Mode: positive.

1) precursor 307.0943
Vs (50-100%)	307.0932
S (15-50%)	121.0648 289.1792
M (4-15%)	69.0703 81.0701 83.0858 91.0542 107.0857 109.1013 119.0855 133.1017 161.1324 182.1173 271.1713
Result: Best ion formula, uncertain: C17H16NaO4+. This ion alone may not settle the call. It comes off at 3.7 min.

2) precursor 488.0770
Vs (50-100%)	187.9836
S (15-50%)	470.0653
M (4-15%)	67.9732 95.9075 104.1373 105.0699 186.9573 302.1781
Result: Small ions: 105.0699 C8H9+. Tentative formulas, best first: C18H19FN3O10S+ (76% of fragment height). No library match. It comes off at 4.6 min.

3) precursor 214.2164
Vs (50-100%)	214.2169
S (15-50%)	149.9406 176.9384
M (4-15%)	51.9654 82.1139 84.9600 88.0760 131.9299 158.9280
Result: Best ion formula, uncertain: C13H28NO+. This spectrum alone may not be enough to confirm it. It comes off at 6.2 min.

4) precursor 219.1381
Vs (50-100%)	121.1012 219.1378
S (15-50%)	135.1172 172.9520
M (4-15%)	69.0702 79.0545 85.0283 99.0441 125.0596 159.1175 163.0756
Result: Best ion formula, uncertain: C14H19O2+. (p = 0.90). It comes off at 4.9 min.
Assigned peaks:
  m/z 219.1378 C14H19O2+ (precursor)
  m/z 163.0756 C10H11O2+ (loss of C4H8)
  m/z 159.1175 C12H15+ (loss of C2H4O2)
  m/z 135.1172 C10H15+ (loss of C4H4O2)
  m/z 125.0596 C7H9O2+ (loss of C7H10)
  m/z 121.1012 C9H13+ (loss of C5H6O2)
  m/z 99.0441 C5H7O2+
  m/z 85.0283 C4H5O2+
  m/z 79.0545 C6H7+
  m/z 69.0702 C5H9+

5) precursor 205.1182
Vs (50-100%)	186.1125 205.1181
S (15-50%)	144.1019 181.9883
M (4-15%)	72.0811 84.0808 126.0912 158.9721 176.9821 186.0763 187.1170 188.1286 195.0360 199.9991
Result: Ion formula C8H17N2O4+; adduct and structure open. This ion alone may not settle the call. It comes off at 0.3 min.

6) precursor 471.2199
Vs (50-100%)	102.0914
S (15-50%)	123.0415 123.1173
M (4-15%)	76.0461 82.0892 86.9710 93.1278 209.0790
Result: Small ions: 123.1173 C9H15+, 102.0914 C5H12NO+. Formula: undetermined. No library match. It comes off at 4.4 min.

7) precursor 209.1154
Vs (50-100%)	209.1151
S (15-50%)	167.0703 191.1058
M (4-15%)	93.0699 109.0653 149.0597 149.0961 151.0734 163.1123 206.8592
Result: Mass differences fit H2O to 191.1058. Small ions: 149.0961 C10H13O+, 93.0699 C7H9+. Formula: undetermined. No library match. It comes off at 2.7 min.

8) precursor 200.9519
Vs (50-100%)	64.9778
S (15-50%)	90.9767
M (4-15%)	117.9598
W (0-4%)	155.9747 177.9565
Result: Reads as inorganic or metal-containing ion. (p = 0.80). It comes off at 11.9 min.

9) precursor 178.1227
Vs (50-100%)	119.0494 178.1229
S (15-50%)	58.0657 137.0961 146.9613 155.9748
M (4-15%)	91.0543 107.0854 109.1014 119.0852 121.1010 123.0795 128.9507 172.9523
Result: Likely formula C11H16NO ([M]+, ion C11H16NO+). (p = 0.82). It comes off at 7.3 min.
Assigned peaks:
  m/z 178.1229 C11H16NO+ (precursor)
  m/z 137.0961 C9H13O+ (loss of C2H3N)
  m/z 121.1010 C9H13+ (loss of C2H3NO)
  m/z 119.0852 C9H11+ (loss of C2H5NO)
  m/z 119.0494 C8H7O+ (loss of C3H9N)
  m/z 109.1014 C8H13+ (loss of C3H3NO)
  m/z 107.0854 C8H11+ (loss of C3H5NO)
  m/z 91.0543 C7H7+ (loss of C4H9NO)
  m/z 58.0657 C3H8N+
Possible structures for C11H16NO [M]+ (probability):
  (2-formylphenyl)methyl-trimethylazanium, C[N+](C)(C)Cc1ccccc1C=O, p=17%
  trimethyl(phenacyl)azanium, C[N+](C)(C)CC(=O)c1ccccc1, p=14%
  (3-formylphenyl)methyl-trimethylazanium, C[N+](C)(C)Cc1cccc(C=O)c1, p=12%
  (4-formylphenyl)methyl-trimethylazanium, C[N+](C)(C)Cc1ccc(C=O)cc1, p=10%
  not listed, p=47%

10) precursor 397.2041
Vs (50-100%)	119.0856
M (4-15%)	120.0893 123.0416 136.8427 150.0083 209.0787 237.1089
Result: Small ions: 119.0856 C9H11+. Formula: undetermined. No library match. It comes off at 5.5 min.

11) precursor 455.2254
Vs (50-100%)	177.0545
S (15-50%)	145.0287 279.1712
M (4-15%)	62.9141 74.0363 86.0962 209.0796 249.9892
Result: Best ion formula, uncertain: C19H31N6O7+. This spectrum alone may not be enough to confirm it. (p = 0.69). It comes off at 3.9 min.
Assigned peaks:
  m/z 279.1712 C15H23N2O3+
  m/z 177.0545 C10H9O3+
  m/z 145.0287 C9H5O2+
  m/z 86.0962 C5H12N+
Possible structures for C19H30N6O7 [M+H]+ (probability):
  NCC(=O)N1CCCC1C(=O)N1CCCC1C(=O)NC(CCC(N)=O)C(=O)NCC(=O)O (in silico), p=14%
  not listed, p=86%

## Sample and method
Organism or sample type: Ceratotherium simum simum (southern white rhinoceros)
Instrument: Q Exactive
Study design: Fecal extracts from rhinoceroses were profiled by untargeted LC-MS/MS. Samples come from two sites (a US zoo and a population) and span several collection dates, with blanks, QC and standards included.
Latitude and longitude as deposited: 32.88 N, 117.23 W
Sex: female
Setting: zoo
Material: feces
Method: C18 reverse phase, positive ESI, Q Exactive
Health: healthy
Extract: methanol-water (1:1)
Project: SD Zoo - Rhino fecal samples 2019
